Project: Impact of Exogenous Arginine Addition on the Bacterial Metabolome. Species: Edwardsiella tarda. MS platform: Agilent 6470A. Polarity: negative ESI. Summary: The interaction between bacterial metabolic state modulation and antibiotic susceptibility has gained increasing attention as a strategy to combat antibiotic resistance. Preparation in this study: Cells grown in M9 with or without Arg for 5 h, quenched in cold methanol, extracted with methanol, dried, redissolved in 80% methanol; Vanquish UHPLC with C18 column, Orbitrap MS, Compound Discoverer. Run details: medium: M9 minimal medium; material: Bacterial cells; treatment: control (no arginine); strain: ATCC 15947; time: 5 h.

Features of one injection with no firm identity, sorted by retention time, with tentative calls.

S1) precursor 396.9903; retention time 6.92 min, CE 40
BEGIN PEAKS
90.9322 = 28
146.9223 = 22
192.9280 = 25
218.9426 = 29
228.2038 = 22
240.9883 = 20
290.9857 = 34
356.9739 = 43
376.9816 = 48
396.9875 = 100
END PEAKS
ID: Reads as inorganic or metal-containing ion. This scan alone may not settle the call. The spectrum may be mixed.

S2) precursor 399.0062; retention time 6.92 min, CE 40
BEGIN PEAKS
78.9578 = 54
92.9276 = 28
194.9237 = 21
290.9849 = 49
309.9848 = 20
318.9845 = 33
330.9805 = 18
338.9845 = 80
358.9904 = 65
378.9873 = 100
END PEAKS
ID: Reads as inorganic or metal-containing ion. This scan alone may not settle the call. The spectrum may be mixed.

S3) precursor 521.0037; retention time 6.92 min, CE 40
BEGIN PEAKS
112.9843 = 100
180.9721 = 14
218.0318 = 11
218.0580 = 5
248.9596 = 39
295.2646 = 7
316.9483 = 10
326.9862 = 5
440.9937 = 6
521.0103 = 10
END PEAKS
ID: Reads as inorganic or metal-containing ion. The spectrum may be mixed.

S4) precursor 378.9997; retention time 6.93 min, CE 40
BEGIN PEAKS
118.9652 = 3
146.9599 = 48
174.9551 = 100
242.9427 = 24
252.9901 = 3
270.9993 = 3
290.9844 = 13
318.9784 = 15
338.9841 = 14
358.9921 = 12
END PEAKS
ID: Reads as inorganic or metal-containing ion. The spectrum may be mixed.

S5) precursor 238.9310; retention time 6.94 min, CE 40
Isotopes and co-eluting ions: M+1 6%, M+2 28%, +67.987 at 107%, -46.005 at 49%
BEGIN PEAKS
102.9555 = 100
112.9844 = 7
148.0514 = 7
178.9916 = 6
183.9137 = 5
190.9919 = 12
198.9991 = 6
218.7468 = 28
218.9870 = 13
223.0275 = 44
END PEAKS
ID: Likely salt cluster ion: C3H3O6ClNa3-.

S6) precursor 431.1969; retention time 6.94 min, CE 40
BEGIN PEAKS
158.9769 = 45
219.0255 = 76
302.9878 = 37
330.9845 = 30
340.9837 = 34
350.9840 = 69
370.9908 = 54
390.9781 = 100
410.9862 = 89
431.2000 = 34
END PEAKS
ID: Composition C18H37ClO7P-; not identified further. Another ion of the same compound would help confirm this. Much of the strong signal is not assigned to this ion. The spectrum may be mixed.

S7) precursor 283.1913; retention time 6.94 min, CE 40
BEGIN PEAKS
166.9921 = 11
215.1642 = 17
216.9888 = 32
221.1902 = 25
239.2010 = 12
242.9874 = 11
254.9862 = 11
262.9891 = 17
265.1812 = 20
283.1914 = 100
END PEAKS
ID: Ion C16H27O4-, likely [M-H]- of C16H28O4; structure open. The spectrum may be mixed.

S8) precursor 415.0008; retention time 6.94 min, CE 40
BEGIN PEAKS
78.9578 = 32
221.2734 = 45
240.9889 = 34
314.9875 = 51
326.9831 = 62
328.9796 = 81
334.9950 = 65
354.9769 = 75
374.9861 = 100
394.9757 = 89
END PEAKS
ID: Reads as inorganic or metal-containing ion. This scan alone may not settle the call. The spectrum may be mixed.
